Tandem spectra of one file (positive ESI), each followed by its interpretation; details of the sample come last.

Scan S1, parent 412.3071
- vs (over 50%): 341.2480 [C23H33O2+ (loss of H9NO3)]
- s (15 to 50%): 359.2588 [C23H35O3+ (loss of 2 H2O + NH3)]
- m (4 to 15%): 219.1017 [C13H15O3+]; 323.2371 [C23H31O+ (loss of H11NO4)]; 342.2527; 159.1173 [C12H15+]; 213.1644 [C16H21+]; 95.0856 [C7H11+]; 281.2261 [C21H29+]; 107.0857 [C8H11+]; 163.0391 [C9H7O3+]; 161.1329 [C12H17+]; 81.0702 [C6H9+]; 231.1385; 171.1170 [C13H15+]
- w (up to 4%): 305.2253; 105.0698; 213.1290; 360.2597; 121.1011; 199.1488; 147.1173; 76.0396; 93.0700; 211.1484; 337.2541; 145.1012; 173.1331
Which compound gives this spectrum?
[M+NH4]+ of C23H38O5; best candidate, uncertain: Norcholic acid, CC(CC(=O)O)C1CCC2C3C(O)CC4CC(O)CCC4(C)C3CC(O)C12C. Likely class: Steroids and steroid derivatives. It comes off at 4.0 min.
Candidates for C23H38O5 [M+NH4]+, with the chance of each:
- Norcholic acid, CC(CC(=O)O)C1CCC2C3C(O)CC4CC(O)CCC4(C)C3CC(O)C12C (0.53)
- CC(CCC(=O)O)C1CCC2C1C(O)CC1C2C(O)CC2CC(O)CCC21C (0.08)
- CC(CCC(=O)O)C1CCC2C3C(O)CC4CC(O)CCC4C3CC(O)C12C (0.05)
- Noravicholic acid, CC(CC(=O)O)C1C(O)CC2C3C(O)CC4CC(O)CCC4(C)C3CCC21C (0.04)
- CC(CCC(=O)O)C1C(O)CC2C1CCC1C2C(O)CC2CC(O)CCC21C (0.04)
- something else (0.26)

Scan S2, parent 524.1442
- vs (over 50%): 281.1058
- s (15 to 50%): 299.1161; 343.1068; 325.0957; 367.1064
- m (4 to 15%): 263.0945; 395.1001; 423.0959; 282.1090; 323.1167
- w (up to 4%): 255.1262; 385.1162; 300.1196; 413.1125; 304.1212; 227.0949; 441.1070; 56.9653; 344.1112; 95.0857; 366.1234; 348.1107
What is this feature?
Formula candidates: C20H32NO11P2+ (97% of fragment height). Assuming C20H32NO11P2+: assigned ions: 423.0959 C16H25O9P2+, 395.1001 C15H25O8P2+, 367.1064 C14H25O7P2+, 343.1068 C12H25O7P2+, 325.0957 C12H23O6P2+, 323.1167 C13H25O5P2+, 299.1161 C11H25O5P2+, 281.1058 C11H23O4P2+. It comes off at 3.9 min.

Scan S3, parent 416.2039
- vs (over 50%): 416.2046 [C21H31NNaO6+ (precursor)]
- s (15 to 50%): 239.1624 [C12H24NaO3+]; 398.1947 [C21H29NNaO5+ (loss of H2O)]
- m (4 to 15%): 95.0855 [C7H11+]; 121.1010 [C9H13+]; 76.0396 [C2H6NO2+]; 81.0701 [C6H9+]; 107.0855 [C8H11+]; 177.1639 [C13H21+]; 240.1645; 105.0334 [C7H5O+]; 93.0700 [C7H9+]; 133.1013 [C10H13+]
- w (up to 4%): 341.1735 [C19H26NaO4+ (loss of C2H5NO2)]; 123.1171 [C9H15+]; 163.1483 [C12H19+]; 119.0856 [C9H11+]; 201.1635 [C15H21+]; 223.1695 [C14H23O2+]; 205.1587 [C14H21O+]; 340.2751; 135.1165 [C10H15+]; 187.1478 [C14H19+]; 199.0211 [C6H8NaO6+]; 161.1326 [C12H17+]; 109.1013 [C8H13+]; 137.0962 [C9H13O+]; 216.1827
What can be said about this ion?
Best ion formula, uncertain: C21H31NNaO6+. This scan alone may not settle the call. It comes off at 3.8 min.

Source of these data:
Organism or sample type: Homo sapiens
Mass spectrometer: Q Exactive
Clinical group: healthy
Material: urine
Extract: methanol
Method: C18 positive ESI, Q Exactive
Study: Amerindians UrbanizationGradient
